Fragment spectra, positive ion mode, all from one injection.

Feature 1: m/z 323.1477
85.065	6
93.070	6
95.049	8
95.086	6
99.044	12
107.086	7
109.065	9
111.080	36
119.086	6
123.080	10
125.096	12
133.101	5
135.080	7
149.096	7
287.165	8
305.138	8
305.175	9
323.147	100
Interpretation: Ion formula probably C15H24NaO6+. This ion alone may not settle the call. tR 5.7 min.
Peaks:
  85.065 C5H9O+
  93.070 C7H9+
  95.049 C6H7O+
  95.086 C7H11+
  99.044 C5H7O2+
  107.086 C8H11+
  109.065 C7H9O+
  111.080 C7H11O+
  119.086 C9H11+
  125.096 C8H13O+
  323.147 C15H24NaO6+ (precursor)

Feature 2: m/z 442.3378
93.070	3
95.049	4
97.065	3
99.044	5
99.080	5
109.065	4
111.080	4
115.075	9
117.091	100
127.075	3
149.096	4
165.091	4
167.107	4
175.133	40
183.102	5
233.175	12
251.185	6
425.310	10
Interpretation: [M+NH4]+ of C21H44O8; probably PPG (7), CC(O)COC(C)COC(C)COC(C)COC(C)COC(C)COC(C)CO or a near isomer. tR 7.0 min.
Peaks:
  99.044 C5H7O2+
  99.080 C6H11O+
  109.065 C7H9O+
  111.080 C7H11O+
  115.075 C6H11O2+
  117.091 C6H13O2+
  167.107 C10H15O2+
  175.133 C9H19O3+
  183.102 C10H15O3+
  233.175 C12H25O4+
  251.185 C12H27O5+
  425.310 C21H45O8+ (NH3 lost)
Chance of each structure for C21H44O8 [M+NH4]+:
  PPG (7), CC(O)COC(C)COC(C)COC(C)COC(C)COC(C)COC(C)CO, p=0.44
  OCCCOCCCOCCCOCCCOCCCOCCCOCCCO, p=0.10
  CC(O)COCC(C)OCC(C)OCC(C)OCC(C)OCC(C)OCC(C)O, p=0.07
  none of these, p=0.39

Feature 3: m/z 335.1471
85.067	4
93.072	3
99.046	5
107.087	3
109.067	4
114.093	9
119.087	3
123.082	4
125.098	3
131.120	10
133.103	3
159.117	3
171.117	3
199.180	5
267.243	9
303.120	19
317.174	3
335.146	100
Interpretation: Composition C16H24NaO6+; not identified further. This ion alone may not settle the call. tR 6.7 min.

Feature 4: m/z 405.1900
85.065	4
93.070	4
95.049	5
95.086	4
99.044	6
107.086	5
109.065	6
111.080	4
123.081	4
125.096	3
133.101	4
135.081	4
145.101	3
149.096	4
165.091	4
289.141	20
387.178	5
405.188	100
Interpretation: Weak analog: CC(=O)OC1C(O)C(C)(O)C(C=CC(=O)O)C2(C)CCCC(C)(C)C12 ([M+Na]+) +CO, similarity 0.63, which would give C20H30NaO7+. Candidate ion formulas, none certain: C20H30NaO7+ (score 0.27, explains 100%). Fragments with one fitting formula: 165.091 C10H13O2+, 145.101 C11H13+, 125.096 C8H13O+, 111.080 C7H11O+, 109.065 C7H9O+, 107.086 C8H11+, 99.044 C5H7O2+, 95.086 C7H11+, 95.049 C6H7O+, 93.070 C7H9+, 85.065 C5H9O+. tR 6.9 min.

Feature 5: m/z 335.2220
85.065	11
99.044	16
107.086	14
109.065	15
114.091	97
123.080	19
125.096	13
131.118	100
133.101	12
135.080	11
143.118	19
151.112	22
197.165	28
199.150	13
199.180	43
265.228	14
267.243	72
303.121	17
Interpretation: Ion formula probably C20H31O4+. tR 6.7 min.

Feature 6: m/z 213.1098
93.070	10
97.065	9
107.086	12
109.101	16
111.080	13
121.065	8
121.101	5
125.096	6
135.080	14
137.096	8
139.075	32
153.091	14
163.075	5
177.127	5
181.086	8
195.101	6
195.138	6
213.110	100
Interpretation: Ion formula probably C9H18NaO4+. tR 6.9 min.
Peaks:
  93.070 C7H9+
  97.065 C6H9O+
  107.086 C8H11+
  109.101 C8H13+
  111.080 C7H11O+
  121.065 C8H9O+ (CH9NaO3 lost)
  125.096 C8H13O+ (CH5NaO3 lost)
  137.096 C9H13O+ (H5NaO3 lost)
  139.075 C8H11O2+ (CH7NaO2 lost)
  153.091 C9H13O2+ (H5NaO2 lost)
  213.110 C9H18NaO4+ (precursor)

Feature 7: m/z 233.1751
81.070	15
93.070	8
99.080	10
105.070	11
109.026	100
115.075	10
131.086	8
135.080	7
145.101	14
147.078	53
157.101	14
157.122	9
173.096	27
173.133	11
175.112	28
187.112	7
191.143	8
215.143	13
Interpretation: Ion formula probably C12H25O4+. This spectrum alone may not be enough to confirm it. tR 6.3 min.

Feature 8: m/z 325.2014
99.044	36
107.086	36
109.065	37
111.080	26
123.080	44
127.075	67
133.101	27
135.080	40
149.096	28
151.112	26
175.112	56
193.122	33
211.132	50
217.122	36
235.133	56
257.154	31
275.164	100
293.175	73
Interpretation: Ion formula probably C18H29O5+. tR 7.0 min.
Peaks:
  99.044 C5H7O2+
  107.086 C8H11+
  109.065 C7H9O+
  111.080 C7H11O+
  127.075 C7H11O2+
  151.112 C10H15O+
  175.112 C12H15O+
  193.122 C12H17O2+
  211.132 C12H19O3+
  235.133 C14H19O3+ (C4H10O2 lost)
  257.154 C17H21O2+ (CH8O3 lost)
  275.164 C17H23O3+ (CH6O2 lost)
  293.175 C17H25O4+ (CH4O lost)

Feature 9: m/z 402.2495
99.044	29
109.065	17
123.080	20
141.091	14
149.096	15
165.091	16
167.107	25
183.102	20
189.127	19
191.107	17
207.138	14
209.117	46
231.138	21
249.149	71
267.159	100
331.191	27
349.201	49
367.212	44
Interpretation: Ion C20H36NO7+, likely [M+NH4]+ of C20H32O7; structure open. tR 5.9 min.
Peaks:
  99.044 C5H7O2+
  109.065 C7H9O+
  141.091 C8H13O2+
  165.091 C10H13O2+
  167.107 C10H15O2+
  183.102 C10H15O3+
  189.127 C13H17O+
  191.107 C12H15O2+
  207.138 C13H19O2+
  209.117 C12H17O3+
  267.159 C15H23O4+
  331.191 C20H27O4+ (H9NO3 lost)
  349.201 C20H29O5+ (2 H2O + NH3 lost)
  367.212 C20H31O6+ (H2O + NH3 lost)

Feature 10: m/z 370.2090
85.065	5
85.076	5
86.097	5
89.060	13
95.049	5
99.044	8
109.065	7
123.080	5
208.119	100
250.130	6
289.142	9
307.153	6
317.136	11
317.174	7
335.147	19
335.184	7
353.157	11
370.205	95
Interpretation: Candidate ion formulas, none certain: C16H28N5O5+ (score 0.15, explains 73%). Fragments with one fitting formula: 109.065 C7H9O+, 99.044 C5H7O2+, 89.060 C4H9O2+, 86.097 C5H12N+, 85.076 C4H9N2+. tR 5.6 min.

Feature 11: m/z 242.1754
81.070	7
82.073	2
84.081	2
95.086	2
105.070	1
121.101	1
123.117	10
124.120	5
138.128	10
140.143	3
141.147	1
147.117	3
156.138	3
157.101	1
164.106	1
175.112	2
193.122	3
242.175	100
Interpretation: Ion C13H24NO3+, likely [M+H]+ of C13H23NO3; structure open. tR 6.1 min.
Peaks:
  81.070 C6H9+
  84.081 C5H10N+
  95.086 C7H11+
  105.070 C8H9+
  123.117 C9H15+
  138.128 C9H16N+
  140.143 C9H18N+
  147.117 C11H15+ (C2H9NO3 lost)
  156.138 C9H18NO+ (C4H6O2 lost)
  157.101 C12H13+ (CH11NO3 lost)
  175.112 C12H15O+ (CH9NO2 lost)
  193.122 C12H17O2+ (CH7NO lost)
  242.175 C13H24NO3+ (precursor)
Chance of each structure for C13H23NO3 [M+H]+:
  CC1(C)CC(OC(=O)C2CC2)CC(C)(C)N1O, p=0.10
  C=C(C)C(=O)OC1CC(C)(C)N(O)C(C)(C)C1, p=0.05
  none of these, p=0.85

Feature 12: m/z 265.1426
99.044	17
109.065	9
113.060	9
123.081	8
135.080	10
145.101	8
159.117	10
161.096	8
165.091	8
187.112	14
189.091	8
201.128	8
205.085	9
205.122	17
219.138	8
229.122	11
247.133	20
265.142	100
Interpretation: Fragments with one fitting formula: 165.091 C10H13O2+, 159.117 C12H15+, 145.101 C11H13+, 113.060 C6H9O2+, 109.065 C7H9O+, 99.044 C5H7O2+. tR 6.1 min.

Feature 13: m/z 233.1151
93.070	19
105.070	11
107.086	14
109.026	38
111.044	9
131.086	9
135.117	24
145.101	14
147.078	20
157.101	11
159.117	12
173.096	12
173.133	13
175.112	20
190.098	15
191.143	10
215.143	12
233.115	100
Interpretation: Ion C12H18NaO3+, likely [M+Na]+ of C12H18O3; structure open. tR 6.0 min.
Peaks:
  93.070 C7H9+
  105.070 C8H9+
  107.086 C8H11+
  109.026 C4H6NaO2+
  111.044 C6H7O2+
  131.086 C10H11+
  135.117 C10H15+ (C2H3NaO3 lost)
  145.101 C11H13+ (CH5NaO3 lost)
  147.078 C8H12NaO+ (C4H6O2 lost)
  157.101 C12H13+ (H5NaO3 lost)
  159.117 C12H15+ (H3NaO3 lost)
  173.096 C12H13O+ (H5NaO2 lost)
  175.112 C12H15O+ (H3NaO2 lost)
  233.115 C12H18NaO3+ (precursor)

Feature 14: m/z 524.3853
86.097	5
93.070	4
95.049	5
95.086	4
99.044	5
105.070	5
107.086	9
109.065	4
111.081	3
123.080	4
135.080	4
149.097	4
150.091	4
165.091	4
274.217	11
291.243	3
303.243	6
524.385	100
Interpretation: Ion formula probably C32H50N3O3+. tR 6.3 min.
Peaks:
  86.097 C5H12N+
  93.070 C7H9+
  95.049 C6H7O+
  95.086 C7H11+
  99.044 C5H7O2+
  105.070 C8H9+
  107.086 C8H11+
  109.065 C7H9O+
  111.081 C7H11O+
  150.091 C9H12NO+
  165.091 C10H13O2+
  274.217 C18H28NO+
  291.243 C18H31N2O+
  303.243 C19H31N2O+
  524.385 C32H50N3O3+ (precursor)

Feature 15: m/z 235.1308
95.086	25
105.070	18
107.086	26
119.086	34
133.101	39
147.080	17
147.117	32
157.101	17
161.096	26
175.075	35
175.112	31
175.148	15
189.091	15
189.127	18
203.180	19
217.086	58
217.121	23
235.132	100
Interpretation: Ion C12H20NaO3+, likely [M+Na]+ of C12H20O3; structure open. A better scan would help confirm this. tR 6.9 min.
Peaks:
  95.086 C7H11+
  105.070 C8H9+
  107.086 C8H11+
  119.086 C9H11+
  147.080 C10H11O+ (C2H9NaO2 lost)
  147.117 C11H15+ (CH5NaO3 lost)
  157.101 C12H13+ (H7NaO3 lost)
  161.096 C11H13O+ (CH7NaO2 lost)
  175.112 C12H15O+ (H5NaO2 lost)
  235.132 C12H20NaO3+ (precursor)

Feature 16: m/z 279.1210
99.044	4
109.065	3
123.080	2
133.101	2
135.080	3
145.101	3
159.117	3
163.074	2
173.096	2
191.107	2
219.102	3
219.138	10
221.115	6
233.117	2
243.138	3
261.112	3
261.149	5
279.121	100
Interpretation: Ion formula probably C13H20NaO5+. This ion alone may not settle the call. tR 6.0 min.
Peaks:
  99.044 C5H7O2+
  109.065 C7H9O+
  145.101 C11H13+
  159.117 C12H15+
  173.096 C12H13O+
  191.107 C12H15O2+ (CH5NaO3 lost)
  219.102 C13H15O3+ (H5NaO2 lost)
  221.115 C11H18NaO3+ (C2H2O2 lost)
  279.121 C13H20NaO5+ (precursor)

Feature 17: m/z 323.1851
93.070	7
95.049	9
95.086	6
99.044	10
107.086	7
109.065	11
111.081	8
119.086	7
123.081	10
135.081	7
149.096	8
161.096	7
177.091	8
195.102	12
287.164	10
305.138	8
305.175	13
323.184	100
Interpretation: Composition C18H27O5+; not identified further. A better scan would help confirm this. tR 6.0 min.
Peaks:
  93.070 C7H9+
  95.049 C6H7O+
  95.086 C7H11+
  99.044 C5H7O2+
  107.086 C8H11+
  109.065 C7H9O+
  111.081 C7H11O+
  119.086 C9H11+
  161.096 C11H13O+
  177.091 C11H13O2+
  195.102 C11H15O3+
  287.164 C18H23O3+ (2 H2O lost)
  305.175 C18H25O4+ (H2O lost)
  323.184 C18H27O5+ (precursor)

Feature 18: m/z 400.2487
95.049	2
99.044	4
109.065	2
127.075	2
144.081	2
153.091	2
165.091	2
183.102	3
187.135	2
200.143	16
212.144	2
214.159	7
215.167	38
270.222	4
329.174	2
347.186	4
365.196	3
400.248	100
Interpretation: Ion formula probably C24H34NO4+. tR 5.8 min.
Peaks:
  95.049 C6H7O+
  99.044 C5H7O2+
  109.065 C7H9O+
  127.075 C7H11O2+
  144.081 C10H10N+
  153.091 C9H13O2+
  165.091 C10H13O2+
  183.102 C10H15O3+
  200.143 C14H18N+
  212.144 C15H18N+
  214.159 C15H20N+
  215.167 C15H21N+•
  270.222 C19H28N+
  329.174 C20H25O4+ (C4H9N lost)
  400.248 C24H34NO4+ (precursor)

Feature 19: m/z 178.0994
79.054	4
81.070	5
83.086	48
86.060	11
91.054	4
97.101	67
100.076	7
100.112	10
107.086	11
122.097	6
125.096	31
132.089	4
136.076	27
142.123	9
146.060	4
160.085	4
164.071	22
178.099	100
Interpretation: Tentatively 8-chlorooctanamide, NC(=O)CCCCCCCCl (C8H16ClNO, [M+H]+). tR 6.6 min.
Peaks:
  79.054 C6H7+ (C2H10ClNO lost)
  81.070 C6H9+ (C2H8ClNO lost)
  83.086 C6H11+ (C2H6ClNO lost)
  86.060 C4H8NO+ (C4H9Cl lost)
  97.101 C7H13+ (CH4ClNO lost)
  100.076 C5H10NO+ (C3H7Cl lost)
  100.112 C6H14N+ (C2H3ClO lost)
  142.123 C8H16NO+ (HCl lost)
  178.099 C8H17ClNO+ (precursor)
Chance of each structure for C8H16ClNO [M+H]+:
  8-chlorooctanamide, NC(=O)CCCCCCCCl, p=0.62
  none of these, p=0.38

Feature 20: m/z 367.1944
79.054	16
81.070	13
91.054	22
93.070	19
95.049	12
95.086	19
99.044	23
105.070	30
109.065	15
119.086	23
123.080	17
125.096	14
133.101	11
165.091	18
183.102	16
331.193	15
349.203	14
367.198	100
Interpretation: Fragments with one fitting formula: 165.091 C10H13O2+, 125.096 C8H13O+, 119.086 C9H11+, 109.065 C7H9O+, 105.070 C8H9+, 99.044 C5H7O2+, 95.086 C7H11+, 95.049 C6H7O+, 93.070 C7H9+, 91.054 C7H7+, 81.070 C6H9+, 79.054 C6H7+. Commonly read as 91.054 (benzyl or tropylium), though other structures fit. tR 5.9 min.

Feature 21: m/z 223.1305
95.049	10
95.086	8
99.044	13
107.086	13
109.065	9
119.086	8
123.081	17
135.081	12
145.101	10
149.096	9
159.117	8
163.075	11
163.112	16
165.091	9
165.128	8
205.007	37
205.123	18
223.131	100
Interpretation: Fragments with one fitting formula: 165.091 C10H13O2+, 99.044 C5H7O2+, 95.086 C7H11+. tR 6.0 min.

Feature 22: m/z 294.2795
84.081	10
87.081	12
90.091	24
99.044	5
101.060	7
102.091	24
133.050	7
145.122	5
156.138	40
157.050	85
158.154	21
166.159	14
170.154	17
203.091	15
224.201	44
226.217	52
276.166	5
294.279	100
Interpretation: Precursor loses C5H8 to 226.217. Fragments with one fitting formula: 170.154 C10H20NO+, 166.159 C11H20N+, 158.154 C9H20NO+, 156.138 C9H18NO+, 102.091 C5H12NO+, 90.091 C4H12NO+, 87.081 C5H11O+, 84.081 C5H10N+. tR 6.9 min.

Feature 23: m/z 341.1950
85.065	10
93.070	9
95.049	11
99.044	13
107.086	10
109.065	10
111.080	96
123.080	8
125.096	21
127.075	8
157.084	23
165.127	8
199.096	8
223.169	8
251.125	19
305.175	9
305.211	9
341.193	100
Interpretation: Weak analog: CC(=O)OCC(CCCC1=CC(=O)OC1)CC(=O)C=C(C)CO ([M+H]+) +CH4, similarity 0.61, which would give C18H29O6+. Candidate ion formulas, none certain: C17H26N4NaO2+ (score 0.09, explains 83%). Fragments with one fitting formula: 165.127 C11H17O+, 127.075 C7H11O2+, 125.096 C8H13O+, 111.080 C7H11O+, 109.065 C7H9O+, 107.086 C8H11+, 99.044 C5H7O2+, 95.049 C6H7O+, 93.070 C7H9+, 85.065 C5H9O+. tR 5.7 min.

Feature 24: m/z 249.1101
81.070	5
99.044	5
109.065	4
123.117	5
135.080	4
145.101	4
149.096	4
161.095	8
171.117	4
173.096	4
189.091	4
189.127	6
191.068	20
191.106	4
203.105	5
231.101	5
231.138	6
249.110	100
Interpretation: Ion C12H18NaO4+, likely [M+Na]+ of C12H18O4; structure open. This ion alone may not settle the call. tR 6.1 min.
Peaks:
  81.070 C6H9+
  99.044 C5H7O2+
  109.065 C7H9O+
  123.117 C9H15+
  145.101 C11H13+
  173.096 C12H13O+ (H5NaO3 lost)
  189.091 C12H13O2+ (H5NaO2 lost)
  191.068 C9H12NaO3+ (C3H6O lost)
  191.106 C12H15O2+ (H3NaO2 lost)
  249.110 C12H18NaO4+ (precursor)

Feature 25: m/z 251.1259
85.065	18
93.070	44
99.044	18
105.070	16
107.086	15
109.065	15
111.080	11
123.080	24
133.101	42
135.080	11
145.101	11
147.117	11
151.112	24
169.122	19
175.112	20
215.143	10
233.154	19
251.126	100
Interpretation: Ion C12H20NaO4+, likely [M+Na]+ of C12H20O4; structure open. tR 6.5 min.
Peaks:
  85.065 C5H9O+
  93.070 C7H9+
  99.044 C5H7O2+
  105.070 C8H9+
  107.086 C8H11+
  109.065 C7H9O+
  111.080 C7H11O+
  145.101 C11H13+
  147.117 C11H15+
  151.112 C10H15O+
  169.122 C10H17O2+ (C2H3NaO2 lost)
  175.112 C12H15O+ (H5NaO3 lost)
  251.126 C12H20NaO4+ (precursor)

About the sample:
Source given for the study: environmental samples
Mass spectrometer: Q Exactive
Preparation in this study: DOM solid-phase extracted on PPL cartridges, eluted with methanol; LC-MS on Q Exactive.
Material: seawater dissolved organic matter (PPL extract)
Setting: water depth 12 m
Extract: PPL solid-phase extraction, methanol
Data set: DOM - Patagonia Fjord
MassIVE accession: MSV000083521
